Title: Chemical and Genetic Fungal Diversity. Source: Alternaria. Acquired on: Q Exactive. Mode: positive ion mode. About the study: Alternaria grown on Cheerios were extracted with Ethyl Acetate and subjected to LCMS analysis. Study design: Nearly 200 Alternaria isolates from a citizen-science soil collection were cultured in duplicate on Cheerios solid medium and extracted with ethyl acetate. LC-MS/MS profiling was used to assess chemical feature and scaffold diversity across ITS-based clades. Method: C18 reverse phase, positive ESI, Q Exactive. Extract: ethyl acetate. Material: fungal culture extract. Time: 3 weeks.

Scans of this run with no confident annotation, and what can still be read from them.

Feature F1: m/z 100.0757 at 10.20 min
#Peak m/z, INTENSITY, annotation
55.0546, 5, C4H7+ (CH3NO lost)
56.0498, 9, C3H6N+ (C2H4O lost)
57.0450, 1, 
57.0702, 1, 
58.0290, 6, C2H4NO+ (C3H6 lost)
58.0528, 3, 
58.0654, 7, C3H8N+ (C2H2O lost)
59.0607, 36, 
60.0447, 5, C2H6NO+ (C3H4 lost)
69.0336, 2, C4H5O+ (CH5N lost)
70.0652, 1, 
71.0605, 1, 
72.0444, 6, C3H6NO+ (C2H4 lost)
72.0683, 3, 
72.0808, 2, C4H10N+ (CO lost)
81.0448, 1, 
82.0652, 15, C5H8N+ (H2O lost)
83.0240, 1, 
83.0493, 1, 
83.0605, 1, 
83.0684, 2, 
83.0855, 10, 
84.0808, 2, 
98.0599, 1, 
100.0757, 100, C5H10NO+ precursor
Result: Ion formula C5H10NO+; adduct and structure open. Estimated probability 0.99.

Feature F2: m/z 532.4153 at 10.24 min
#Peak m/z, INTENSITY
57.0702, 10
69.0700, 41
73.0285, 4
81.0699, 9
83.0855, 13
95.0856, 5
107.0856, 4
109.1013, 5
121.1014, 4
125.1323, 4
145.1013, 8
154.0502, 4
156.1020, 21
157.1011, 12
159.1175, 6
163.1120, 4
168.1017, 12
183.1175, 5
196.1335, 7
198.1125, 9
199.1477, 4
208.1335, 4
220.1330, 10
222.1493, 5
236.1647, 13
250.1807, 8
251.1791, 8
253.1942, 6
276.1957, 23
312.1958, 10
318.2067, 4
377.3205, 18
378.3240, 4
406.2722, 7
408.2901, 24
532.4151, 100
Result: Formula candidates: C36H54NO2+ (89% of fragment height). Assuming C36H54NO2+: main product ions: 408.2901 C27H38NO2+, 377.3205 C28H41+, 312.1958 C20H26NO2+, 276.1957 C17H26NO2+, 253.1942 C19H25+, 251.1791 C19H23+, 250.1807 C15H24NO2+, 236.1647 C14H22NO2+, 222.1493 C13H20NO2+, 220.1330 C13H18NO2+, 208.1335 C12H18NO2+, 199.1477 C15H19+, 196.1335 C11H18NO2+, 183.1175 C14H15+, 168.1017 C9H14NO2+, 163.1120 C11H15O+, 159.1175 C12H15+, 157.1011 C12H13+, 156.1020 C8H14NO2+, 145.1013 C11H13+, 125.1323 C9H17+, 121.1014 C9H13+, 109.1013 C8H13+, 107.0856 C8H11+, 95.0856 C7H11+, 83.0855 C6H11+, 81.0699 C6H9+, 73.0285 C3H5O2+, 69.0700 C5H9+, 57.0702 C4H9+.

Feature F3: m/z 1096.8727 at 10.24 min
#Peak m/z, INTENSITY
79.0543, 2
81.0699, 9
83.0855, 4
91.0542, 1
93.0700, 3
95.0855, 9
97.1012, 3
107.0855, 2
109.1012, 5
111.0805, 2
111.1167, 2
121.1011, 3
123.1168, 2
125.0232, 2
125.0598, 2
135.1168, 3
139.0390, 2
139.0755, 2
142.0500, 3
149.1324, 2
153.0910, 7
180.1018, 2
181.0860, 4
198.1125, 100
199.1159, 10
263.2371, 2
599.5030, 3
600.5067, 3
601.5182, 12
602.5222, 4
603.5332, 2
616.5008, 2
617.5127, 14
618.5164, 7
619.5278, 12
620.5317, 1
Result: By mass alone: 95.0855 C7H11+, 81.0699 C6H9+.

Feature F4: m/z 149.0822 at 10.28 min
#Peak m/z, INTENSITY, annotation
66.0340, 3, 
67.0292, 100, C3H3N2+ (C4H6N2 lost)
68.0325, 3, 
68.0495, 3, 
80.0494, 1, 
81.0448, 3, 
82.0651, 1, 
83.0604, 1, 
85.0397, 1, 
93.0699, 1, 
105.0336, 11, 
106.0399, 1, 
107.0604, 12, C6H7N2+ (CH2N2 lost)
108.0561, 5, C5H6N3+ (C2H3N lost)
108.0684, 11, C6H8N2+•
109.0762, 6, C6H9N2+ (CN2 lost)
110.0840, 2, 
121.0285, 1, 
122.0713, 13, C6H8N3+ (HCN lost)
123.0917, 1, 
133.0761, 1, 
140.0818, 6, 
149.0822, 52, C7H9N4+ precursor
Result: Ion C7H9N4+, likely [M+H]+ of C7H8N4; structure open. Estimated probability 0.80.
Possible structures for C7H8N4 [M+H]+ (probability): (4,6-Dimethylpyrimidin-2-yl)cyanamide, Cc1cc(C)nc(NC#N)n1: 0.18; (2,6-dimethylpyrimidin-4-yl)cyanamide, Cc1cc(NC#N)nc(C)n1: 0.10; 5,7-dimethyl-[1,2,4]triazolo[1,5-a]pyrimidine, Cc1cc(C)n2ncnc2n1: 0.06; something else: 0.66

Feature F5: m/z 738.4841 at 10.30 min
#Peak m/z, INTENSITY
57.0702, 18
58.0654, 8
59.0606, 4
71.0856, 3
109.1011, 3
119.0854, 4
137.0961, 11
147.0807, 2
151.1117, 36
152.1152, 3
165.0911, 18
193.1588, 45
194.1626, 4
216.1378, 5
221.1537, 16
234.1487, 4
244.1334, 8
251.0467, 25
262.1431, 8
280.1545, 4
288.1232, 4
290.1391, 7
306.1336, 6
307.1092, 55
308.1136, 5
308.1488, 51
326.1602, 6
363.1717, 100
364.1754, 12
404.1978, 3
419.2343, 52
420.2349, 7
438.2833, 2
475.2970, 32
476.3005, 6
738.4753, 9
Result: By mass alone: 165.0911 C10H13O2+, 151.1117 C10H15O+, 137.0961 C9H13O+, 58.0654 C3H8N+, 57.0702 C4H9+.

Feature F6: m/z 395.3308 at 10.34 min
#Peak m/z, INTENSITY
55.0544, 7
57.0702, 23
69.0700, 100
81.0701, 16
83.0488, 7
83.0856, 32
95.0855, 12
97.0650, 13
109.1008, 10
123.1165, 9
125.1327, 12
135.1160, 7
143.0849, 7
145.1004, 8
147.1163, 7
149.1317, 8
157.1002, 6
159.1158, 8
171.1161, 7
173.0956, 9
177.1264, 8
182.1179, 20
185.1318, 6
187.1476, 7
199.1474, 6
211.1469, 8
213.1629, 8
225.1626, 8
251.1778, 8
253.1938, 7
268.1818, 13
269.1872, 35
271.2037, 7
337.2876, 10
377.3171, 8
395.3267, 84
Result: By mass alone: 125.1327 C9H17+, 123.1165 C9H15+, 109.1008 C8H13+, 97.0650 C6H9O+, 95.0855 C7H11+, 83.0856 C6H11+, 83.0488 C5H7O+, 81.0701 C6H9+, 69.0700 C5H9+, 57.0702 C4H9+, 55.0544 C4H7+.

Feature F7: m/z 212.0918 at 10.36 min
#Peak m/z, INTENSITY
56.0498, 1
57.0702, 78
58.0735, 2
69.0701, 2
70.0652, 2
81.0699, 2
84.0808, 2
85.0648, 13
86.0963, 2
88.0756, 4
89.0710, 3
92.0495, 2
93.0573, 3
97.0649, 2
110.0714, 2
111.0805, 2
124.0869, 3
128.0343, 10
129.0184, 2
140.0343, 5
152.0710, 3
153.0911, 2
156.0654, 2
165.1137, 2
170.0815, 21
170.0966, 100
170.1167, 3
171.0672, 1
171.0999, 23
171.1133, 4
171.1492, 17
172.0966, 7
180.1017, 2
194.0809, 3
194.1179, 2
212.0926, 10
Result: Ion formula C10H14NO4+; adduct and structure open. Some main peaks are unassigned, so the spectrum may be mixed.

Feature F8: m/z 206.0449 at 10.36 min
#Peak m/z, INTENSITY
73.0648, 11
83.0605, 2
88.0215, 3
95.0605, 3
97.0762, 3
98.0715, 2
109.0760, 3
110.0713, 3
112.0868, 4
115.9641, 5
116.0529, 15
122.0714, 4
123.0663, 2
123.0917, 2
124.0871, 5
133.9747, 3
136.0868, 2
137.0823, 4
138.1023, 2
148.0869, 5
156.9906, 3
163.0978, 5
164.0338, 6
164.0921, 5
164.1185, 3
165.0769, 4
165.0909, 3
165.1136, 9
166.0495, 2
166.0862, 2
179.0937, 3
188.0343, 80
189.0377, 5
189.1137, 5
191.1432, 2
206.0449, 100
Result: Mass differences fit H2O to 188.0343. Formula candidates: C10H8NO4+ (22% of fragment height). Top candidate: [M+H]+ of C10H7NO4. Assuming C10H8NO4+: fragments: 188.0343 C10H6NO3+, 164.0338 C8H6NO3+.

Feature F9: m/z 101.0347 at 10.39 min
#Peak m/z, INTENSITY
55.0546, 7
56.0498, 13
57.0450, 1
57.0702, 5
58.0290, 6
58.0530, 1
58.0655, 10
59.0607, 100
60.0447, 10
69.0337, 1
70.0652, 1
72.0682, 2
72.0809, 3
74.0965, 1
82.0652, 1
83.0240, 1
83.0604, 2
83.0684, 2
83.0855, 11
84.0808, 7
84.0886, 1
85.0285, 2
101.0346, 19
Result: Ion C3H5N2O2+, likely [M+H]+ of C3H4N2O2; structure open. Some main peaks are unassigned, so the spectrum may be mixed.

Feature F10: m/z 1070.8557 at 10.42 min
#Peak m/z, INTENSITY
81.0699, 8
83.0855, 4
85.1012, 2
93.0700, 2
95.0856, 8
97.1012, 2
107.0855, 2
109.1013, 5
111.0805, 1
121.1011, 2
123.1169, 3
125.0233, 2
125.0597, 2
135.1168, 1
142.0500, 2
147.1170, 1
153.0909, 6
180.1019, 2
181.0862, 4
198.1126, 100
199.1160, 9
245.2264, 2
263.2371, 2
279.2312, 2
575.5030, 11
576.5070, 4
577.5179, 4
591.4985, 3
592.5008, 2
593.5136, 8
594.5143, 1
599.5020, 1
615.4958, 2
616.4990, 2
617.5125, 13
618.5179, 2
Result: By mass alone: 109.1013 C8H13+, 95.0856 C7H11+, 81.0699 C6H9+.

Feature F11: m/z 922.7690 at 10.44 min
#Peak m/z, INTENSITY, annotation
67.0544, 75, C5H7+
69.0700, 34, C5H9+
71.0856, 52, C5H11+
79.0543, 22, C6H7+
81.0700, 95, C6H9+
83.0856, 46, C6H11+
85.1012, 25, C6H13+
91.0542, 17, C7H7+
93.0700, 38, C7H9+
95.0856, 87, C7H11+
97.1012, 26, C7H13+
99.0805, 28, C6H11O+
107.0855, 30, C8H11+
109.1013, 89, C8H13+
119.0855, 17, C9H11+
121.1012, 26, C9H13+
123.1169, 25, C9H15+
133.1011, 20, C10H13+
135.1169, 24, C10H15+
147.1169, 17, C11H15+
149.1325, 27, C11H17+
151.1117, 24, C10H15O+
161.1324, 17, C12H17+
263.2371, 17, C18H31O+
277.2164, 54, C18H29O2+
313.2744, 25, C19H37O3+
467.3735, 67, C28H51O5+
489.3577, 19, C30H49O5+
491.3708, 55, 
507.4052, 56, C31H55O5+
531.4052, 48, 
575.5030, 100, C37H67O4+
576.5072, 25, 
589.4833, 37, C37H65O5+
613.4813, 40, 
745.5959, 21, 
Result: Ion formula probably C55H104NO9+.

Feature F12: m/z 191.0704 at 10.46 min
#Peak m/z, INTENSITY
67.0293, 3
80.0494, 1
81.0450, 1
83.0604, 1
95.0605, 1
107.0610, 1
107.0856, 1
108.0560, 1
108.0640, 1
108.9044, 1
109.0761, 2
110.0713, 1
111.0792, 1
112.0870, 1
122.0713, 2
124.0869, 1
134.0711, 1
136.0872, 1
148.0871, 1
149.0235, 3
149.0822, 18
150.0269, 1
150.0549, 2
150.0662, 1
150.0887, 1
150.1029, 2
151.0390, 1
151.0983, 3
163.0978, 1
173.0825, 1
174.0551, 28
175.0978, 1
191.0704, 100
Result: Ion formula C11H11O3+; adduct and structure open. This ion alone may not settle the call.

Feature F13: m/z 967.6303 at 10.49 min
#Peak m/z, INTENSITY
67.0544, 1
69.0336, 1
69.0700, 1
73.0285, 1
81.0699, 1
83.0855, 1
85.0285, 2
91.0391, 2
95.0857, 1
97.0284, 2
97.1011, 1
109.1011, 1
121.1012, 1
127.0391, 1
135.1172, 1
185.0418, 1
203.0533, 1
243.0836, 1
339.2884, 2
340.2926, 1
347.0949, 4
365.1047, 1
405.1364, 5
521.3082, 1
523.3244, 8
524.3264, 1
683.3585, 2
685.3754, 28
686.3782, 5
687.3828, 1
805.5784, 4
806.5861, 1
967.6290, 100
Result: Mass differences fit C6H10O5 to 805.5784. By mass alone: 97.0284 C5H5O2+, 91.0391 C3H7O3+, 85.0285 C4H5O2+.

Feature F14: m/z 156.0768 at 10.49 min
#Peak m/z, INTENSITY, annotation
55.0546, 5, C4H7+
56.0497, 5, C3H6N+
58.0655, 27, C3H8N+ (C3H2N2O2 lost)
59.0606, 4, C2H7N2+ (C4H3NO2 lost)
69.0449, 26, C3H5N2+ (C3H5NO2 lost)
69.0700, 11, C5H9+ (CHN3O2 lost)
70.0653, 11, C4H8N+ (C2H2N2O2 lost)
72.0809, 12, C4H10N+ (C2N2O2 lost)
83.0604, 4, C4H7N2+ (C2H3NO2 lost)
83.0856, 6, 
84.0559, 4, C3H6N3+ (C3H4O2 lost)
85.0760, 6, C4H9N2+ (C2HNO2 lost)
86.0965, 7, 
87.0917, 4, 
97.0651, 8, 
97.0761, 15, C5H9N2+ (CHNO2 lost)
98.0476, 28, 
98.0713, 4, C4H8N3+ (C2H2O2 lost)
98.0965, 10, 
110.0714, 56, C5H8N3+ (CH2O2 lost)
111.0812, 5, 
111.0917, 13, 
112.0871, 11, C5H10N3+ (CO2 lost)
113.1075, 6, 
114.0665, 7, C4H8N3O+ (C2H2O lost)
114.0913, 100, 
114.1026, 20, 
115.0501, 8, C4H7N2O2+ (C2H3N lost)
115.0945, 14, 
116.1071, 10, 
128.1071, 13, 
137.0236, 5, 
138.1026, 11, 
139.0744, 26, C6H9N3O+•
139.1223, 7, 
156.0774, 5, C6H10N3O2+ precursor
Result: Ion formula C6H10N3O2+; adduct and structure open. Estimated probability 0.97.

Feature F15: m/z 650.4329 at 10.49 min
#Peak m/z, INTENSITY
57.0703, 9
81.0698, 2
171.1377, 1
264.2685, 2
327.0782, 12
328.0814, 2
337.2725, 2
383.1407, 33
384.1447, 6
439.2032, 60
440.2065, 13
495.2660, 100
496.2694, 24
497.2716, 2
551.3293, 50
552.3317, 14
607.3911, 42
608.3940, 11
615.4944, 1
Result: By mass alone: 57.0703 C4H9+. Formula candidates: C40H61NO4P+ (67% of fragment height).

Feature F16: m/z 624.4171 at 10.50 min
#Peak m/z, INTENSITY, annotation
57.0703, 16, C4H9+
67.0546, 3, 
69.0699, 8, C5H9+
81.0700, 18, C6H9+
93.0699, 8, C7H9+
95.0493, 7, C6H7O+
95.0857, 15, C7H11+
97.1011, 3, 
102.0916, 7, 
107.0856, 10, C8H11+
109.1012, 12, C8H13+
119.0857, 7, C9H11+
121.1019, 6, C9H13+
123.0445, 18, 
123.1171, 12, C9H15+
133.1016, 4, 
135.1167, 8, C10H15+
155.0700, 3, 
191.1793, 7, C14H23+
203.1071, 2, 
327.0768, 16, 
363.2532, 10, 
367.3580, 9, 
383.1411, 39, C22H24O4P+
424.4146, 28, 
439.2030, 69, C26H32O4P+
440.2082, 7, 
455.1960, 3, 
471.4187, 2, 
495.2659, 100, C30H40O4P+
496.2686, 24, 
551.3293, 63, C34H48O4P+ (C4H11N lost)
552.3348, 14, 
607.3903, 58, C38H56O4P+ (NH3 lost)
607.4709, 3, 
608.3936, 11, 
Result: Ion formula probably C38H59NO4P+. This ion alone may not settle the call. Estimated probability 0.79.
